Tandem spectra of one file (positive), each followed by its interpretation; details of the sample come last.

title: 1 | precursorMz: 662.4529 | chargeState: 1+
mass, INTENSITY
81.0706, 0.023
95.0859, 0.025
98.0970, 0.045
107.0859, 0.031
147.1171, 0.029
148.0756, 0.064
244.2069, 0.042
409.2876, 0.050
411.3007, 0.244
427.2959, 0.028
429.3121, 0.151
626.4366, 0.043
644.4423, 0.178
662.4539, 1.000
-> Ion formula probably C40H60N3O5+. tR 8.9 min.
Annotated peaks: 81.0706: C6H9+; 95.0859: C7H11+; 98.0970: C6H12N+; 107.0859: C8H11+; 147.1171: C11H15+; 148.0756: C9H10NO+; 244.2069: C17H26N+; 409.2876: C26H37N2O2+; 427.2959: C26H39N2O3+; 429.3121: C26H41N2O3+; 662.4539: precursor

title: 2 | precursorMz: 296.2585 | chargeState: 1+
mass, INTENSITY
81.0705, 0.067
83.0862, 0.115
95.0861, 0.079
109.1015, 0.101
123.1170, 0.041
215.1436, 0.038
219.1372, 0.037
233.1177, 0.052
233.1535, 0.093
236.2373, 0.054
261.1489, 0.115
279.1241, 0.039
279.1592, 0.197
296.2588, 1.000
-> Ion formula probably C18H34NO2+. This spectrum alone may not be enough to confirm it. tR 7.7 min.

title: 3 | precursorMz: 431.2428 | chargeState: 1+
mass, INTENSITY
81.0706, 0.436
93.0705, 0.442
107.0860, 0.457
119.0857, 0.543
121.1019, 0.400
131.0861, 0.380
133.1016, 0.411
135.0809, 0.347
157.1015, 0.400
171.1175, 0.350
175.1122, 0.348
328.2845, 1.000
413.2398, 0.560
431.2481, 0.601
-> Likely formula C25H34O6 ([M+H]+, ion C25H35O6+). tR 8.7 min.
Annotated peaks: 81.0706: C6H9+; 93.0705: C7H9+; 107.0860: C8H11+; 119.0857: C9H11+; 121.1019: C9H13+; 131.0861: C10H11+; 133.1016: C10H13+; 135.0809: C9H11O+; 157.1015: C12H13+; 171.1175: C13H15+; 175.1122: C12H15O+; 431.2481: precursor

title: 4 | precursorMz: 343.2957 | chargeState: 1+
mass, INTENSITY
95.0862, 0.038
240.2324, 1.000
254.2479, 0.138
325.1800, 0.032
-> Ion formula C19H39N2O3+; adduct and structure open. Likely class: Carboxylic acids and derivatives. tR 9.0 min.
Ranked candidates: 30% Lauramidopropyl betaine, CCCCCCCCCCCC(=O)NCCC[N+](C)(C)CC(=O)[O-] as [M+H]+; 5% acetyloxy-[3-(dodecanoylamino)propyl]-dimethylazanium, CCCCCCCCCCCC(=O)NCCC[N+](C)(C)OC(C)=O as [M]+; 65% something else
Annotated peaks: 240.2324: C15H30NO+; 254.2479: C16H32NO+ (loss of C3H7NO2)

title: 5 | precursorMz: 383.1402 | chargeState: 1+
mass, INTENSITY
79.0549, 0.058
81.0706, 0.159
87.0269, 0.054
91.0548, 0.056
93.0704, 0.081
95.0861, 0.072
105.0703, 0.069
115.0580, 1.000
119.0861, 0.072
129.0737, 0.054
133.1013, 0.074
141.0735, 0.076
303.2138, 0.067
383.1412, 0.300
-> By mass alone: 133.1013 C10H13+, 119.0861 C9H11+, 105.0703 C8H9+, 95.0861 C7H11+, 93.0704 C7H9+, 91.0548 C7H7+, 81.0706 C6H9+, 79.0549 C6H7+. Formula candidates: C19H24N2NaO3S+, score 0.10. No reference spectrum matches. tR 8.7 min.

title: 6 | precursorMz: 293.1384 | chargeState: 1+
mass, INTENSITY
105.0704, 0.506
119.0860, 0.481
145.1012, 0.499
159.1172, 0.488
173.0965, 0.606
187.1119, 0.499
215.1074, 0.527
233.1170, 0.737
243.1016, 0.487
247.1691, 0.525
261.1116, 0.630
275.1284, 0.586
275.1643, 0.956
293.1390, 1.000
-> Ion formula C16H21O5+; adduct and structure open. tR 8.2 min.
Annotated peaks: 105.0704: C8H9+; 119.0860: C9H11+; 159.1172: C12H15+; 173.0965: C12H13O+; 187.1119: C13H15O+; 215.1074: C14H15O2+ (loss of C2H6O3); 243.1016: C15H15O3+ (loss of CH6O2); 275.1284: C16H19O4+ (loss of H2O); 293.1390: precursor

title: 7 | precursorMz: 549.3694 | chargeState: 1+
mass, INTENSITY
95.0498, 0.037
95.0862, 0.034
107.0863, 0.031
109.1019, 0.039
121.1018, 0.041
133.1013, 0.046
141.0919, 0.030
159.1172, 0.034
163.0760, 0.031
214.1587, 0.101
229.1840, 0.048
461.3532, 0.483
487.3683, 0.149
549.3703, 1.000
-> By mass alone: 159.1172 C12H15+, 141.0919 C8H13O2+, 133.1013 C10H13+, 121.1018 C9H13+, 109.1019 C8H13+, 107.0863 C8H11+, 95.0862 C7H11+, 95.0498 C6H7O+. Formula candidates: C34H49N2O4+, score 0.33. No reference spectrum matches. tR 8.6 min.

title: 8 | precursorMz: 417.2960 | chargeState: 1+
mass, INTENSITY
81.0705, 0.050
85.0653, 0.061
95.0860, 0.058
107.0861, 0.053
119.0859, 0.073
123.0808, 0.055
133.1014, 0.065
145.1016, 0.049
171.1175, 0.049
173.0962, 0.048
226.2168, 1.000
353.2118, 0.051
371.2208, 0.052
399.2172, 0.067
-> By mass alone: 133.1014 C10H13+, 123.0808 C8H11O+, 119.0859 C9H11+, 107.0861 C8H11+, 95.0860 C7H11+, 85.0653 C5H9O+. Formula candidates: C21H41N2O6+, score 0.45. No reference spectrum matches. tR 8.9 min.

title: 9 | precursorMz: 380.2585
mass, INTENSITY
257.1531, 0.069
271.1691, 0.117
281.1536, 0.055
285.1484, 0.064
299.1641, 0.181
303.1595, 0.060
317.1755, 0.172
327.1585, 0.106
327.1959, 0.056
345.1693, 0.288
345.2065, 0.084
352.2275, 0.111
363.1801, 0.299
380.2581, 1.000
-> Precursor loses C2H4 to 352.2275. Formula: undetermined. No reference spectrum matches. tR 8.1 min.

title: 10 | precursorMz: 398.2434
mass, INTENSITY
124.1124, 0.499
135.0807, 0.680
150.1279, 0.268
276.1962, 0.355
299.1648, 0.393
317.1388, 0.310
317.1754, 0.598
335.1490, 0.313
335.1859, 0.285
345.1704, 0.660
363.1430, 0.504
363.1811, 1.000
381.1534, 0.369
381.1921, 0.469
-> Reads as calcium adduct ion (CaC17H39N2O4Na+). tR 6.8 min.

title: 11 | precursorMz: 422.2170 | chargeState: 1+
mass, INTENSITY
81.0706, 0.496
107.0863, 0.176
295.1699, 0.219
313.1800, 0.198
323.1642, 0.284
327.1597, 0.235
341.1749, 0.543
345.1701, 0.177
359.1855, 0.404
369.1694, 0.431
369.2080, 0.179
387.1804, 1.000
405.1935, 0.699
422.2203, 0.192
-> Likely formula C22H28O7 ([M+NH4]+, ion C22H32NO7+). tR 7.2 min.

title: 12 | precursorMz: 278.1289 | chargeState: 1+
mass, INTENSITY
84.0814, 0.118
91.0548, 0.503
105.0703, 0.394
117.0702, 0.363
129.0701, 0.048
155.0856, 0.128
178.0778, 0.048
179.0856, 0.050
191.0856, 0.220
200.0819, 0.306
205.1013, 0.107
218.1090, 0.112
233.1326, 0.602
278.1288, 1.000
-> Ion formula probably C17H16N3O+. This spectrum alone may not be enough to confirm it. tR 7.4 min.
Annotated peaks: 84.0814: C5H10N+; 91.0548: C7H7+; 105.0703: C8H9+; 117.0702: C9H9+; 129.0701: C10H9+; 155.0856: C12H11+; 179.0856: C14H11+ (loss of C3H5N3O); 191.0856: C15H11+ (loss of C2H5N3O); 200.0819: C11H10N3O+ (loss of C6H6); 205.1013: C16H13+ (loss of CH3N3O); 278.1288: precursor

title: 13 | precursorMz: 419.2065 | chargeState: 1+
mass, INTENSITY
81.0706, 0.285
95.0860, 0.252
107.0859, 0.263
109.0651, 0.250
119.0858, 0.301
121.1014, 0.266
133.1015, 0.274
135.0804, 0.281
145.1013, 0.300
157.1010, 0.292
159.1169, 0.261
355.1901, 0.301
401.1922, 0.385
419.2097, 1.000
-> Likely formula C23H30O7 ([M+H]+, ion C23H31O7+). tR 8.0 min.
Annotated peaks: 81.0706: C6H9+; 95.0860: C7H11+; 107.0859: C8H11+; 109.0651: C7H9O+; 119.0858: C9H11+; 121.1014: C9H13+; 133.1015: C10H13+; 135.0804: C9H11O+; 157.1010: C12H13+; 159.1169: C12H15+; 419.2097: precursor

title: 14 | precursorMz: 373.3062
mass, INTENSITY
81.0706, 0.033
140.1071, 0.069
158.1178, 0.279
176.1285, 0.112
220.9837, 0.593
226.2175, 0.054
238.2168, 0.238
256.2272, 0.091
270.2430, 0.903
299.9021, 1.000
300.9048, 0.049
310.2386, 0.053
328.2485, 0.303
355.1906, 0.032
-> Ion formula C20H41N2O4+; adduct and structure open. This scan alone may not settle the call. tR 8.9 min.
Annotated peaks: 140.1071: C8H14NO+; 158.1178: C8H16NO2+; 176.1285: C8H18NO3+; 226.2175: C14H28NO+; 238.2168: C15H28NO+; 256.2272: C15H30NO2+; 270.2430: C16H32NO2+; 310.2386: C18H32NO3+ (loss of C2H9NO); 328.2485: C18H34NO4+ (loss of C2H7N)

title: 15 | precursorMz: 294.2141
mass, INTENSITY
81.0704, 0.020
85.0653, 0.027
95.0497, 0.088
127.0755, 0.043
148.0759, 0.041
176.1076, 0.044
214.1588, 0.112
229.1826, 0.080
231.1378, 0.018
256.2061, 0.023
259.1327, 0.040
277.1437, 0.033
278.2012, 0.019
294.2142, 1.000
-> By mass alone: 127.0755 C7H11O2+, 85.0653 C5H9O+, 81.0704 C6H9+. Formula: undetermined. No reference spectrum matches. tR 8.5 min.

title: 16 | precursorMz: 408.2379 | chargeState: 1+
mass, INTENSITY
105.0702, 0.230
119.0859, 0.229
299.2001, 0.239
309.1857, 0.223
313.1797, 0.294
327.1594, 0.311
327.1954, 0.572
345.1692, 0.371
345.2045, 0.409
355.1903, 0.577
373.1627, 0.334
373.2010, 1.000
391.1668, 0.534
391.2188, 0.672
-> Likely formula C22H30O6 ([M+NH4]+, ion C22H34NO6+). tR 8.3 min.

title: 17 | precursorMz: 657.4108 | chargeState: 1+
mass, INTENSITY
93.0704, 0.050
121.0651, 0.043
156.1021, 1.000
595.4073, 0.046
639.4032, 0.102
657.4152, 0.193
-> Ion formula probably C37H57N2O8+. tR 8.4 min.
Annotated peaks: 93.0704: C7H9+; 121.0651: C8H9O+; 156.1021: C8H14NO2+; 639.4032: C37H55N2O7+ (loss of H2O); 657.4152: precursor

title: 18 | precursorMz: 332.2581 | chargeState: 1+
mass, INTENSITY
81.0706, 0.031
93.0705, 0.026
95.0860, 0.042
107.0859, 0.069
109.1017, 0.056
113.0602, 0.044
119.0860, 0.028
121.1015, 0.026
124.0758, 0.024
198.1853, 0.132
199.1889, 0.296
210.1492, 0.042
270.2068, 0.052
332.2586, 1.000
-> By mass alone: 124.0758 C7H10NO+, 121.1015 C9H13+, 119.0860 C9H11+, 113.0602 C6H9O2+, 109.1017 C8H13+, 107.0859 C8H11+, 95.0860 C7H11+, 93.0705 C7H9+, 81.0706 C6H9+. Formula: undetermined. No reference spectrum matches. tR 7.5 min.

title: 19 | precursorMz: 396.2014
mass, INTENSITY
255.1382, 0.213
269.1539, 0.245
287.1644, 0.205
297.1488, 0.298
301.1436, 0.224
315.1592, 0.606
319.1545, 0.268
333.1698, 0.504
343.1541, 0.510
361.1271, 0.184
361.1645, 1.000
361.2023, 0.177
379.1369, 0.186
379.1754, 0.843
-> Likely formula C20H26O7 ([M+NH4]+, ion C20H30NO7+). tR 6.7 min.

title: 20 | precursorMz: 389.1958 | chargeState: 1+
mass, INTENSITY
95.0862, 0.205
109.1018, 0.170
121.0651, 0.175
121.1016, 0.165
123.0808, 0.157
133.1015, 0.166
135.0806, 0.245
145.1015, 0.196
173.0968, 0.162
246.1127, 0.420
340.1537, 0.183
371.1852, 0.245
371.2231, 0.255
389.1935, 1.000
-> By mass alone: 135.0806 C9H11O+, 133.1015 C10H13+, 123.0808 C8H11O+, 121.1016 C9H13+, 121.0651 C8H9O+, 109.1018 C8H13+, 95.0862 C7H11+. Formula: undetermined. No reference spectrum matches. tR 9.0 min.

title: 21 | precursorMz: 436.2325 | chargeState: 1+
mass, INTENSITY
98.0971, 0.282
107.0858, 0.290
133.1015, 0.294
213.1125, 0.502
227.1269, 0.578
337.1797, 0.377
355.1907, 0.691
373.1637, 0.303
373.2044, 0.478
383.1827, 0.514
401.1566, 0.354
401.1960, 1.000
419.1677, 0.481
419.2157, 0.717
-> Precursor loses H2O + NH3 to 401.1960. By mass alone: 133.1015 C10H13+, 107.0858 C8H11+, 98.0971 C6H12N+. Formula: undetermined. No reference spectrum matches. tR 7.4 min.

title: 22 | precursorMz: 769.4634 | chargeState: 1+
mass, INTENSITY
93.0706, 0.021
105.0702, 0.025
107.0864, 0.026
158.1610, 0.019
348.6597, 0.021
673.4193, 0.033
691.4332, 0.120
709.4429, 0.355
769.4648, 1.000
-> By mass alone: 105.0702 C8H9+, 93.0706 C7H9+. Formula: undetermined. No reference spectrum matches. tR 9.0 min.

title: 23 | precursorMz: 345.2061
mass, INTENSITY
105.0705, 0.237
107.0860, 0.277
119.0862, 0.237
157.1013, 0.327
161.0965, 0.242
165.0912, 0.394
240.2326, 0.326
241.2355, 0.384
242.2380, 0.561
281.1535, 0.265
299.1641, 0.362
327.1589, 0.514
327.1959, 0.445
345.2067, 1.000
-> Ion formula C21H29O4+; adduct and structure open. tR 8.7 min.
Annotated peaks: 105.0705: C8H9+; 107.0860: C8H11+; 119.0862: C9H11+; 157.1013: C12H13+; 161.0965: C11H13O+; 165.0912: C10H13O2+; 327.1959: C21H27O3+ (loss of H2O); 345.2067: precursor

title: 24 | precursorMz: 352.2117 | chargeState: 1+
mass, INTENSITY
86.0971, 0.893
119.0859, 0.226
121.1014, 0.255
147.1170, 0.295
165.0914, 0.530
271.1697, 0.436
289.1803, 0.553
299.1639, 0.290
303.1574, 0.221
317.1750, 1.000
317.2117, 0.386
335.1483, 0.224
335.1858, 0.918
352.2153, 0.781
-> Precursor loses NH3 to 335.1858, H2O + NH3 to 317.1750. Formula candidates: C19H30NO5+, score 0.86. Under C19H30NO5+: peaks explained: 335.1858 C19H27O5+, 317.1750 C19H25O4+, 289.1803 C18H25O3+, 271.1697 C18H23O2+, 165.0914 C10H13O2+, 147.1170 C11H15+, 121.1014 C9H13+, 119.0859 C9H11+. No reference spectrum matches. tR 8.6 min.

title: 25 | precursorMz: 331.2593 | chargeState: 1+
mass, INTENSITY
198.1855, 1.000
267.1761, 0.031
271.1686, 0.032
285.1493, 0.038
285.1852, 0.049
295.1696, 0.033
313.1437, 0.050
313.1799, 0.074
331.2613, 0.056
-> Likely formula C17H34N2O4 ([M+H]+, ion C17H35N2O4+). tR 7.5 min.
Ranked candidates for C17H34N2O4 [M+H]+: 27% CCCCCCCCCC(=O)NCCN(CCO)CCC(=O)O; 73% something else
Annotated peaks: 198.1855: C12H24NO+; 331.2613: precursor

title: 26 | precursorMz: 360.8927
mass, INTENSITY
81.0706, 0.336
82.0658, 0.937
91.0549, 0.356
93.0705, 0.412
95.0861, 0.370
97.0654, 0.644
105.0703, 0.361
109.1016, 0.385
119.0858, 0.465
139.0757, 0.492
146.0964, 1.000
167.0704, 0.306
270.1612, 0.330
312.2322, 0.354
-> By mass alone: 119.0858 C9H11+, 109.1016 C8H13+, 105.0703 C8H9+, 97.0654 C6H9O+, 95.0861 C7H11+, 93.0705 C7H9+, 91.0549 C7H7+, 82.0658 C5H8N+, 81.0706 C6H9+. Commonly read as 91.0549 (benzyl or tropylium), though other structures fit. Formula: undetermined. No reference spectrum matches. tR 8.6 min.

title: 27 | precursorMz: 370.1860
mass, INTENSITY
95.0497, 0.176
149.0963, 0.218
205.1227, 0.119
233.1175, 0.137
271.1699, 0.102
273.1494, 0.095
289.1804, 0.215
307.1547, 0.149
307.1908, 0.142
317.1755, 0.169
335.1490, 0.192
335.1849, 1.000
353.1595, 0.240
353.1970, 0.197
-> Likely formula C18H24O7 ([M+NH4]+, ion C18H28NO7+). tR 7.4 min.

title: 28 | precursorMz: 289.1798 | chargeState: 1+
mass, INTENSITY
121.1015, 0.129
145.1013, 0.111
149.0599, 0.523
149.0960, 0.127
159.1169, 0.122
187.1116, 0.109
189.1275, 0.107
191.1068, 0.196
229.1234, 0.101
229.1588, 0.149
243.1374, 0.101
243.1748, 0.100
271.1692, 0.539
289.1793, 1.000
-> Likely formula C18H24O3 ([M+H]+, ion C18H25O3+). tR 9.0 min.
Annotated peaks: 121.1015: C9H13+; 149.0599: C9H9O2+; 149.0960: C10H13O+; 159.1169: C12H15+; 187.1116: C13H15O+; 189.1275: C13H17O+; 191.1068: C12H15O2+ (loss of C6H10O); 229.1234: C15H17O2+ (loss of C3H8O); 229.1588: C16H21O+ (loss of C2H4O2); 243.1748: C17H23O+ (loss of CH2O2); 289.1793: precursor

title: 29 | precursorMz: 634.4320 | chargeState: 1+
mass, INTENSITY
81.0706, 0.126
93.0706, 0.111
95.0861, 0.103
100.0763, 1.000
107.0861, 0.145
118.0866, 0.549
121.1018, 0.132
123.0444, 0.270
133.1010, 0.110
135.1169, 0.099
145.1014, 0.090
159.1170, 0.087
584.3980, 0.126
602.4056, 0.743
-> Likely formula C36H59NO8 ([M+H]+, ion C36H60NO8+). tR 8.7 min.
Annotated peaks: 81.0706: C6H9+; 93.0706: C7H9+; 95.0861: C7H11+; 100.0763: C5H10NO+; 107.0861: C8H11+; 118.0866: C5H12NO2+; 121.1018: C9H13+; 123.0444: C7H7O2+; 133.1010: C10H13+; 135.1169: C10H15+; 159.1170: C12H15+; 584.3980: C35H54NO6+ (loss of CH6O2); 602.4056: C35H56NO7+ (loss of CH4O)

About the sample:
Source given for the study: environmental samples
Mass spectrometer: Q Exactive
Preparation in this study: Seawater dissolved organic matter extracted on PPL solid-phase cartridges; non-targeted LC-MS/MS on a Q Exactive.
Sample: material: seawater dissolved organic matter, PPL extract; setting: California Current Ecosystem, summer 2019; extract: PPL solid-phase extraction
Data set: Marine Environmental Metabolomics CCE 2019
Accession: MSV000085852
